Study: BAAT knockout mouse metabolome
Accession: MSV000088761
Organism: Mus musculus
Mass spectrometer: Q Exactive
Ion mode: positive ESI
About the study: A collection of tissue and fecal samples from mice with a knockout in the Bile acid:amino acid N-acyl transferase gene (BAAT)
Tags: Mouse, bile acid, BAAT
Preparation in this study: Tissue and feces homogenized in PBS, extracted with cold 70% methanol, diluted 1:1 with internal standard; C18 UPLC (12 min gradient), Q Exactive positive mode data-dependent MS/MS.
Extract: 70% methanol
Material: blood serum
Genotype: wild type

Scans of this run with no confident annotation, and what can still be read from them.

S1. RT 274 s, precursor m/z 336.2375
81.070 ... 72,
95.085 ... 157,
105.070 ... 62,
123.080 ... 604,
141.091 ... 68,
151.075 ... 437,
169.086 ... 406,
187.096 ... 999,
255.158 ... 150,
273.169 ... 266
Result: Assigned ions: 169.086 C9H13O3+, 151.075 C9H11O2+, 123.080 C8H11O+. Ion C16H34NO6+, likely [M+NH4]+ of C16H30O6; structure open. (p = 0.86)

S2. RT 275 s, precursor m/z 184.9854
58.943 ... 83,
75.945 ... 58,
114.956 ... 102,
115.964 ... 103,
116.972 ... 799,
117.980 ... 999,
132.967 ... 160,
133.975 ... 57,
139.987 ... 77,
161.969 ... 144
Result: Likely inorganic or metal-containing ion. (p = 0.80)

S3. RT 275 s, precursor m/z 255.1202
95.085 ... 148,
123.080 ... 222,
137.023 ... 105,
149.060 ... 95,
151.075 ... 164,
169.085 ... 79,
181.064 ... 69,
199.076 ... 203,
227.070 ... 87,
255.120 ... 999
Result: Tentatively 8-(3-hydroxypropoxy)-8-oxooctanoic acid, O=C(O)CCCCCCC(=O)OCCCO or a related isomer (C11H20O5, [M+Na]+). This ion alone may not settle the call. (p = 0.52)

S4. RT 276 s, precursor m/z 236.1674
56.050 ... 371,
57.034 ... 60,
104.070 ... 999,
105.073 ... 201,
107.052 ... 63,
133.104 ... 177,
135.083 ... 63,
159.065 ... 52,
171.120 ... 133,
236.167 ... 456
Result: Formula candidates: C11H26NO2S+, score 0.75. The first would be C11H25NO2S as [M+H]+. If C11H26NO2S+: fragments: 133.104 C7H17S+, 104.070 C4H10NO2+, 56.050 C3H6N+.

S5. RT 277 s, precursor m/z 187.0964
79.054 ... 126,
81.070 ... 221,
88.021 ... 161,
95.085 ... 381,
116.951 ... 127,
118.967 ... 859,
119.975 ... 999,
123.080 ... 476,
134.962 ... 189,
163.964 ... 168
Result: Losses from the precursor: CH2O2 + H2O to 123.080. Ion C9H15O4+, likely [M+H]+ of C9H14O4; structure open. Much of the strong signal is not assigned to this ion.

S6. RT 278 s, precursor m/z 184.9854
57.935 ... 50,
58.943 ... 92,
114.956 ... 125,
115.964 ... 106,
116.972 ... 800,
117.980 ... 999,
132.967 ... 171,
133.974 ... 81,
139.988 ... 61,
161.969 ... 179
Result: Likely inorganic or metal-containing ion. (p = 0.80)

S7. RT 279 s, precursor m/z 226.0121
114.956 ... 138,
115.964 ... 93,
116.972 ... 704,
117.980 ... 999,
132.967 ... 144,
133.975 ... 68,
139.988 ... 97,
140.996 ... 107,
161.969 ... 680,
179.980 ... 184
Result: Likely inorganic or metal-containing ion. (p = 0.80)

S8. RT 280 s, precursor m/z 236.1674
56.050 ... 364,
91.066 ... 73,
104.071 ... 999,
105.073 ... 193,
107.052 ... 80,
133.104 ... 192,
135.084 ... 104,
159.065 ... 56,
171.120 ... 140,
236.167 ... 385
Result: Small ions: 104.071 C4H10NO2+. Formula candidates: C11H26NO2S+, score 0.83. The first would be C11H25NO2S as [M+H]+.
